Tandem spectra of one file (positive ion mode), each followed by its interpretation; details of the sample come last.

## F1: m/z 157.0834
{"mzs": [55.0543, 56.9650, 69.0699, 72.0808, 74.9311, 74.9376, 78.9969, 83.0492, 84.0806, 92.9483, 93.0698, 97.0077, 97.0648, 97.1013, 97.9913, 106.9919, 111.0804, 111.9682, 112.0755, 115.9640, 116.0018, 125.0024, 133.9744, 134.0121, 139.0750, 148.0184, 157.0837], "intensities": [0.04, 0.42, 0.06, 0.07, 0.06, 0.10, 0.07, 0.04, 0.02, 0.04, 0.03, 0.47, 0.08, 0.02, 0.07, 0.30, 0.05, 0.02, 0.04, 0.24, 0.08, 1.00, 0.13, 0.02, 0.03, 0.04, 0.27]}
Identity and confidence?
Best ion formula, uncertain: C6H14NaO3+. Much of the strong signal is not assigned to this ion. RT 0.2 min.

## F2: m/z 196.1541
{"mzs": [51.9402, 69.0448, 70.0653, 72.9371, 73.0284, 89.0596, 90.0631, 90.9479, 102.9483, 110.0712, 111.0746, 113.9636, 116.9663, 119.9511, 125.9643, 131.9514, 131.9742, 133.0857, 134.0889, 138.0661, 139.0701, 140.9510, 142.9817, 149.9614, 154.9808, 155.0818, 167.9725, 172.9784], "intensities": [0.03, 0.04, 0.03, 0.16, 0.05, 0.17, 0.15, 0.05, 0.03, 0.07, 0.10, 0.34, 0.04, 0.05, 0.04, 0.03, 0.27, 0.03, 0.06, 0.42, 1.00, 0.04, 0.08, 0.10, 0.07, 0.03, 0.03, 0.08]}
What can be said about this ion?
Best ion formula, uncertain: C8H22NO4+. The call may need more than this one scan. RT 0.2 min.

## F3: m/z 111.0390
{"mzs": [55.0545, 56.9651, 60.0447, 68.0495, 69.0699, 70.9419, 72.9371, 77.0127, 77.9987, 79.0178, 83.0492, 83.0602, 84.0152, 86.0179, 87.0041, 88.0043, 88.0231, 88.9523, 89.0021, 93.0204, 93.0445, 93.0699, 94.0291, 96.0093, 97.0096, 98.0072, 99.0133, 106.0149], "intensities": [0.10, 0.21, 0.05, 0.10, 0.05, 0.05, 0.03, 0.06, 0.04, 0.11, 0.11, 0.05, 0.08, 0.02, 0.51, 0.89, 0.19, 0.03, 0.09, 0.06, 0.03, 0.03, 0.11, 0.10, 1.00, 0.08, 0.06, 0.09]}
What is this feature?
Fragments with one fitting formula: 60.0447 C2H6NO+. RT 0.2 min.

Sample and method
Organism: Labrenzia alba
Instrument: Q Exactive Plus
Preparation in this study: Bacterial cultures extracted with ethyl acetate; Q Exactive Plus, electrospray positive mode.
Method: Q Exactive Plus, positive ESI
Material: bacterial culture extract from marine coral isolate
Extract: ethyl acetate
Data set: 18 Bacterial Strains 03092020
Repository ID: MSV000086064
